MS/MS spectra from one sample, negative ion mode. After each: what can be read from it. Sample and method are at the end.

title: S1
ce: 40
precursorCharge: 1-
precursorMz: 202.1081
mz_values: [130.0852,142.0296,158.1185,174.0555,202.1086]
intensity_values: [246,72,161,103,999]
label: ["C6H12NO2- (C3H4O2 lost)",null,"C8H16NO2- (CO2 lost)",null,"precursor"]
Ion formula probably C9H16NO4-. Class: Carboxylic acids and derivatives. (p = 0.84). RT = 434 s

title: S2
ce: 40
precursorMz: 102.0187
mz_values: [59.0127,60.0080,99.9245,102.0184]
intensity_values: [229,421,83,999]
label: ["C2H3O2- (HNCO lost)","CH2NO2- (C2H2O lost)",null,"precursor"]
Ion formula probably C3H4NO3-. (p = 0.83). RT = 436 s

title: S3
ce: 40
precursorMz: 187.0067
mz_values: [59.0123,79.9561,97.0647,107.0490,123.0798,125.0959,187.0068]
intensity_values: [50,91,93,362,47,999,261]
Likely formula C7H8O4S ([M-H]-, ion C7H7O4S-). The spectrum may be mixed. RT = 434 s

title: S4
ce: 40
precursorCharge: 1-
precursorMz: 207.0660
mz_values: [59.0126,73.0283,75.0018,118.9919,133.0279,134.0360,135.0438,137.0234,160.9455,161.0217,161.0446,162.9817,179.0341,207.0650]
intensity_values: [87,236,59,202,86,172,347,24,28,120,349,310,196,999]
label: ["C2H3O2-","C3H5O2-",null,null,"C8H5O2- (C3H6O2 lost)",null,"C8H7O2- (C3H4O2 lost)","C7H5O3- (C4H6O lost)",null,"C9H5O3- (C2H6O lost)",null,null,"C9H7O4- (C2H4 lost)","precursor"]
Ion formula C11H11O4-; adduct and structure open. Class: Cinnamic acids and derivatives. (p = 1.00) The spectrum may be mixed. RT = 434 s

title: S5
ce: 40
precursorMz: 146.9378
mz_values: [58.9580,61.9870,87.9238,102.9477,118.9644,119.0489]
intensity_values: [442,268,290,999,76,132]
Reads as inorganic or metal-containing ion. (p = 0.80). RT = 435 s

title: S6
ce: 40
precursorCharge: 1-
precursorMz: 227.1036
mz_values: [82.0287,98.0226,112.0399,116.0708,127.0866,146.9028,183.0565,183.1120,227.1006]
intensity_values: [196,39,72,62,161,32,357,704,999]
label: ["C4H4NO-","C4H4NO2-","C5H6NO2-","C5H10NO2-","C6H11N2O-",null,null,"C9H15N2O2- (CO2 lost)","precursor"]
Likely Pyroglutamylvaline, CC(C)C(NC(=O)C1CCC(=O)N1)C(=O)O or a close isomer (C10H16N2O4, [M-H]-). (p = 0.75). RT = 434 s.
Structure candidates for C10H16N2O4 [M-H]-, most likely first: Pyroglutamylvaline, CC(C)C(NC(=O)C1CCC(=O)N1)C(=O)O: 0.75 | 2-[(5-oxopyrrolidine-2-carbonyl)amino]pentanoic acid, CCCC(NC(=O)C1CCC(=O)N1)C(=O)O: 0.04 | something else: 0.21

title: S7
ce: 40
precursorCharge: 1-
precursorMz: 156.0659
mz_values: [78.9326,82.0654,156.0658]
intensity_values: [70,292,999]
label: [null,"C5H8N- (C2H2O3 lost)","precursor"]
Likely formula C7H11NO3 ([M-H]-, ion C7H10NO3-). A better scan would help confirm this. (p = 0.82). RT = 436 s.
Structure candidates for C7H11NO3 [M-H]-, most likely first: 3,6-dioxa-1-azaspiro[4.5]decan-2-one, O=C1NC2(CCCCO2)CO1: 0.07 | CC(CO)C1C=C(N)C(=O)O1 (in silico): 0.03 | something else: 0.90

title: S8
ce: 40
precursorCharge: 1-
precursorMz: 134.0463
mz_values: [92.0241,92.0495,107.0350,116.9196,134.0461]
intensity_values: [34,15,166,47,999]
label: ["C4H2N3- (CH2N2 lost)",null,"C4H3N4- (HCN lost)",null,"precursor"]
Ion formula C5H4N5-; adduct and structure open. A better scan would help confirm this. (p = 0.97). RT = 435 s

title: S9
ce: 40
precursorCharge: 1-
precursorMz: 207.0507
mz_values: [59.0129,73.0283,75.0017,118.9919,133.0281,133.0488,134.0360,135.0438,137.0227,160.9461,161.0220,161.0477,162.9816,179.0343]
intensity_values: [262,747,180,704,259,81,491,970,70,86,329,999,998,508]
Ion formula probably C7H11O7-. RT = 436 s

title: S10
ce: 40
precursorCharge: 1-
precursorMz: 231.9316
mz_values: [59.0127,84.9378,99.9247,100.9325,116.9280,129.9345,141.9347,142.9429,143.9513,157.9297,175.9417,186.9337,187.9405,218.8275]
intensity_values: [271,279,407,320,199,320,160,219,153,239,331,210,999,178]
Reads as inorganic or metal-containing ion. (p = 0.65). RT = 436 s

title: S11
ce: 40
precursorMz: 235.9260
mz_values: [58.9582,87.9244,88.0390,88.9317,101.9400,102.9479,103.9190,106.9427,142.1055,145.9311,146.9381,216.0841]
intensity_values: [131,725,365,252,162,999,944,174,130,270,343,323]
Reads as inorganic or metal-containing ion. (p = 0.80). RT = 436 s

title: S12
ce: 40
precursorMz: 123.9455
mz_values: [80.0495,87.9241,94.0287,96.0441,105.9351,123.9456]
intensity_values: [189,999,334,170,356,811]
Reads as inorganic or metal-containing ion. (p = 0.80). RT = 434 s

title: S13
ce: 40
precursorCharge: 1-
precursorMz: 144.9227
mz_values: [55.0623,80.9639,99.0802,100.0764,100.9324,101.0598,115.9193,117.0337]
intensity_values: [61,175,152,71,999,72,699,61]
Reads as inorganic or metal-containing ion. (p = 0.80). RT = 434 s

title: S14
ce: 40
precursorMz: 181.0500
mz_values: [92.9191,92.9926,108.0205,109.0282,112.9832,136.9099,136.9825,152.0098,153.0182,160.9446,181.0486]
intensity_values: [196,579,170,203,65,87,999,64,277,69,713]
Ion formula C9H9O4-; adduct and structure open. Much of the strong signal is not assigned to this ion. The spectrum may be mixed. RT = 435 s

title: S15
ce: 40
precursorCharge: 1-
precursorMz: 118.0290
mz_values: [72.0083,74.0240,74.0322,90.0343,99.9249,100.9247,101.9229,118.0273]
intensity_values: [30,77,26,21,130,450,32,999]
Unassigned. The spectrum may be mixed. RT = 436 s

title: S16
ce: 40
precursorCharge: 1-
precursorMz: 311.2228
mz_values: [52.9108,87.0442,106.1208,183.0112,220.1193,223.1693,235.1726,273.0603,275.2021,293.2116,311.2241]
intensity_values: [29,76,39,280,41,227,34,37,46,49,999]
Losses from the precursor: H2O to 293.2116. By mass alone: 87.0442 C4H7O2-. RT = 435 s

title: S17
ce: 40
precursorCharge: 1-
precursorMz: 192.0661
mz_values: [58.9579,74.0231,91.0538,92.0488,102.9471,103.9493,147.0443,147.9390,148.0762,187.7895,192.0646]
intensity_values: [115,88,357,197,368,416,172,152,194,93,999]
Ion formula C10H10NO3-; adduct and structure open. RT = 436 s

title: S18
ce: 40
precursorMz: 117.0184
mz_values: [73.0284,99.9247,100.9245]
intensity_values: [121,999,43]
Ion formula C4H5O4-; adduct and structure open. The spectrum may be mixed. RT = 435 s

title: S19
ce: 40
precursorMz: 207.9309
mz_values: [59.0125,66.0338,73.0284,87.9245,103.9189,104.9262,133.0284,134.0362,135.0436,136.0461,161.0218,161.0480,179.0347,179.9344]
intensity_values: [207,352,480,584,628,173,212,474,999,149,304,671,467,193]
Losses from the precursor: CO to 179.9344. RT = 435 s

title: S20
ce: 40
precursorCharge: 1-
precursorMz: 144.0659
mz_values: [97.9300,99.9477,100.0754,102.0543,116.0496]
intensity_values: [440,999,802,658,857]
Ion formula probably C6H10NO3-. The spectrum may be mixed. RT = 434 s

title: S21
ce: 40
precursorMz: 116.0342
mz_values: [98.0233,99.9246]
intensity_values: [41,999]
Likely formula C4H7NO3 ([M-H]-, ion C4H6NO3-). The spectrum may be mixed. RT = 435 s

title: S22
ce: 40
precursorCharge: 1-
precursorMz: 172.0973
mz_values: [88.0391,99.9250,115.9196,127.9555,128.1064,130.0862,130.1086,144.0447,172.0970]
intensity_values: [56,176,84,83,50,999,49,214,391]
label: ["C3H6NO2- (C5H8O lost)",null,null,null,"C7H14NO- (CO2 lost)","C6H12NO2- (C2H2O lost)",null,null,"precursor"]
Likely formula C8H15NO3 ([M-H]-, ion C8H14NO3-). A better scan would help confirm this. (p = 0.93). RT = 435 s.
Structure candidates for C8H15NO3 [M-H]-, most likely first: N-acetyl-l-leucine, CC(=O)NC(CC(C)C)C(=O)O: 0.35 | N-Acetyl-allo-isoleucine, CCC(C)C(NC(C)=O)C(=O)O: 0.06 | N-acetyl-d-norleucine, CCCCC(NC(C)=O)C(=O)O: 0.04 | something else: 0.55

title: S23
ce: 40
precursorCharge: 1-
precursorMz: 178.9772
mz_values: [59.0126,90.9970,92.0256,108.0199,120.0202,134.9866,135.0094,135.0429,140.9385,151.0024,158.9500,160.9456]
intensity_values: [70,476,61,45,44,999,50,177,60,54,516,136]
Reads as inorganic or metal-containing ion. (p = 0.80). RT = 435 s

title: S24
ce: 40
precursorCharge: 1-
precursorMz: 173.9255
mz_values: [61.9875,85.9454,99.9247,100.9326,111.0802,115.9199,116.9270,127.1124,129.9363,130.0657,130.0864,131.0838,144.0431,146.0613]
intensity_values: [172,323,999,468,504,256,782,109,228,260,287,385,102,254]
Losses from the precursor: C2H2O3 to 99.9247. RT = 434 s

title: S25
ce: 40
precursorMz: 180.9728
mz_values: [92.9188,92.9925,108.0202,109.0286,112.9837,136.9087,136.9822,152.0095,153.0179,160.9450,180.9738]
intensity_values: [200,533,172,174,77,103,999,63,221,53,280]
Reads as inorganic or metal-containing ion. A better scan would help confirm this. (p = 0.78). RT = 434 s

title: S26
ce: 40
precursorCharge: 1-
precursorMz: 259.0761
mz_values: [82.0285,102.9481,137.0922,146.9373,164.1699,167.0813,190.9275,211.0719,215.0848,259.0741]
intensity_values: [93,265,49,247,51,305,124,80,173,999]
Ion formula C10H15N2O4S-; adduct and structure open. RT = 436 s

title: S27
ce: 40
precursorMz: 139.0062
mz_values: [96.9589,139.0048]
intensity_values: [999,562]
label: ["HO4S- (C3H6 lost)","precursor"]
Likely formula C3H8O4S ([M-H]-, ion C3H7O4S-). (p = 0.86). RT = 436 s.
Structure candidates for C3H8O4S [M-H]-, most likely first: propyl hydrogen sulfate, CCCOS(=O)(=O)O: 0.14 | propan-2-yl hydrogen sulfate, CC(C)OS(=O)(=O)O: 0.07 | something else: 0.79

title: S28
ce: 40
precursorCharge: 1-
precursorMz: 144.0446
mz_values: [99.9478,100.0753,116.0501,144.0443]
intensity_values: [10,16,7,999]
Likely formula C9H7NO ([M-H]-, ion C9H6NO-). RT = 435 s

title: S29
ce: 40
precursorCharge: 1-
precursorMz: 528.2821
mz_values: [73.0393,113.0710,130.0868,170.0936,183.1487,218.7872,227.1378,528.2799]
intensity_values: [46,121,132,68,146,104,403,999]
label: ["C2H5N2O-","C5H9N2O-","C6H12NO2-",null,"C10H19N2O-",null,"C11H19N2O3-","precursor"]
Tentatively CCC(C)C(NC(=O)C1CCCN1C(=O)C(Cc1ccccc1)NC(=O)C1CCCN1C(=O)CN)C(=O)O or a related isomer (C27H39N5O6, [M-H]-). (p = 0.52). RT = 434 s.
Structure candidates for C27H39N5O6 [M-H]-, most likely first: CC(C)CC(NC(=O)C1CCCN1C(=O)C(Cc1ccccc1)NC(=O)C1CCCN1C(=O)CN)C(=O)O: 0.16 | CCC(C)C(NC(=O)C1CCCN1C(=O)C(Cc1ccccc1)NC(=O)C1CCCN1C(=O)CN)C(=O)O: 0.08 | something else: 0.76
